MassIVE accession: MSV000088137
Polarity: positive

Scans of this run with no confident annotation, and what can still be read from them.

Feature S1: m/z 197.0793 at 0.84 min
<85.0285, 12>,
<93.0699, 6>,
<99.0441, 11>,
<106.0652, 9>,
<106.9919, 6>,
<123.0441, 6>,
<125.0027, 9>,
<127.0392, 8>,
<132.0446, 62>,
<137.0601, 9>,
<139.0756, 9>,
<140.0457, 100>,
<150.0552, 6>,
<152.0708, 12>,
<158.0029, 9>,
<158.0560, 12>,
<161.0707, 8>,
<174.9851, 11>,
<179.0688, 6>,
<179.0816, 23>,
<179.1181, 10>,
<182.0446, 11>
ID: Low-mass fragments fit 152.0708 C8H10NO2+, 140.0457 C5H6N3O2+, 139.0756 C8H11O2+, 137.0601 C8H9O2+, 127.0392 C6H7O3+, 123.0441 C7H7O2+, 106.0652 C7H8N+, 99.0441 C5H7O2+, 93.0699 C7H9+, 85.0285 C4H5O2+.

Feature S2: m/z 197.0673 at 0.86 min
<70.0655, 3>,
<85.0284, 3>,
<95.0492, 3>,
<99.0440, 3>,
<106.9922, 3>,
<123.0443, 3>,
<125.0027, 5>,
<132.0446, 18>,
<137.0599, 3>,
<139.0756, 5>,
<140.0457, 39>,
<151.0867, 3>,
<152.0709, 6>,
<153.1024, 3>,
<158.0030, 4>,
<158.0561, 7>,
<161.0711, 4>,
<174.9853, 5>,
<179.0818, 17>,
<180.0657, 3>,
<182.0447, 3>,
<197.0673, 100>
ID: Likely formula C7H8N4O3 ([M+H]+, ion C7H9N4O3+).

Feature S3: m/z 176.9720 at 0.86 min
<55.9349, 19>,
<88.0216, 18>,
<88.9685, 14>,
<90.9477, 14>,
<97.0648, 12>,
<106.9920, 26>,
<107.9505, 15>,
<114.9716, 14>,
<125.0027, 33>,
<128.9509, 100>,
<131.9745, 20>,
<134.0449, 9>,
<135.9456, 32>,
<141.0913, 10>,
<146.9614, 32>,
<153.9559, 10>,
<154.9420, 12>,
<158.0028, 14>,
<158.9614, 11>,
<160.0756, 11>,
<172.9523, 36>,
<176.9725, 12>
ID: Likely inorganic or metal-containing ion. (p = 0.80)

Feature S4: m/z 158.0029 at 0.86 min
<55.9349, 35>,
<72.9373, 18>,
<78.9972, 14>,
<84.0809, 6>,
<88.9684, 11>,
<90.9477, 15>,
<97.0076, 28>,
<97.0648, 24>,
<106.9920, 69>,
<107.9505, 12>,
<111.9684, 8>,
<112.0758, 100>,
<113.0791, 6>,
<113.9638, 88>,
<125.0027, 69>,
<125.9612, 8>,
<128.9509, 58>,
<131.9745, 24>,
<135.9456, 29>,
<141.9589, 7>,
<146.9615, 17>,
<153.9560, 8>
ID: Probably not a sample metabolite as such: iron adduct ion, FeC5H10O2+. (p = 0.96)

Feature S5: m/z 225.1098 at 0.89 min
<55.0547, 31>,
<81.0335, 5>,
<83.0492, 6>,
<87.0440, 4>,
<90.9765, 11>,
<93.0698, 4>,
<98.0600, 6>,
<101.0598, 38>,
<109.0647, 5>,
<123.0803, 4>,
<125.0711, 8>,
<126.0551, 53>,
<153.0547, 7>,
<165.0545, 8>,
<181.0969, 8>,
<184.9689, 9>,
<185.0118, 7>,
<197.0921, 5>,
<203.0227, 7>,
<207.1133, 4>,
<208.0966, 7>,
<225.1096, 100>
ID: Ion formula probably C10H18NaO4+.

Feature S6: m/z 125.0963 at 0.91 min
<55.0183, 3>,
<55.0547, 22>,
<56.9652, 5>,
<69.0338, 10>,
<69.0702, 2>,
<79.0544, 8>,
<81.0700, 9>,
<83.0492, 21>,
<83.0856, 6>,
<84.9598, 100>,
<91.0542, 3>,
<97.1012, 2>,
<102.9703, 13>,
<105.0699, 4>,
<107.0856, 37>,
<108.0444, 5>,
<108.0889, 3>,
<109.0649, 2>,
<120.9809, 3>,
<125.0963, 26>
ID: Ion formula probably C8H13O+. Possibly formed in the source. Much of the strong signal is not assigned to this ion.

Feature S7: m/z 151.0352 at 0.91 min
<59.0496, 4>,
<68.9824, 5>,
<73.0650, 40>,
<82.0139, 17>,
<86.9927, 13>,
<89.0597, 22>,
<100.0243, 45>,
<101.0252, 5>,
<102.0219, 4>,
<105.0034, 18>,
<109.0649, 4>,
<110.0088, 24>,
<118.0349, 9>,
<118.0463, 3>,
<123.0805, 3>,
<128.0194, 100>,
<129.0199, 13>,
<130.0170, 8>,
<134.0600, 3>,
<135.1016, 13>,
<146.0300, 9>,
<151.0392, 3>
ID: Probably not a sample metabolite as such: magnesium adduct ion, MgC5H7N2O2+. (p = 0.79)

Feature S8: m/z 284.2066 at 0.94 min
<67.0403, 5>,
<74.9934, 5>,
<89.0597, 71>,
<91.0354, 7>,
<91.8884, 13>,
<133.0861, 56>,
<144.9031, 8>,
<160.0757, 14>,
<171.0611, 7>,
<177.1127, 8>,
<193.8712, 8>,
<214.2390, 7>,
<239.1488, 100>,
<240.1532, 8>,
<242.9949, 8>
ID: Likely formula C12H26O6 ([M+NH4]+, ion C12H30NO6+). A better scan would help confirm this. (p = 0.86).
Peak assignments: 89.0597 C4H9O2+ (loss of C8H21NO4); 133.0861 C6H13O3+ (loss of C6H17NO3); 239.1488 C10H23O6+ (loss of C2H7N)
Chance of each structure for C12H26O6 [M+NH4]+: 3,6,9,12,15-Pentaoxaheptadecan-1-ol, CCOCCOCCOCCOCCOCCO, p=33%; not listed, p=67%
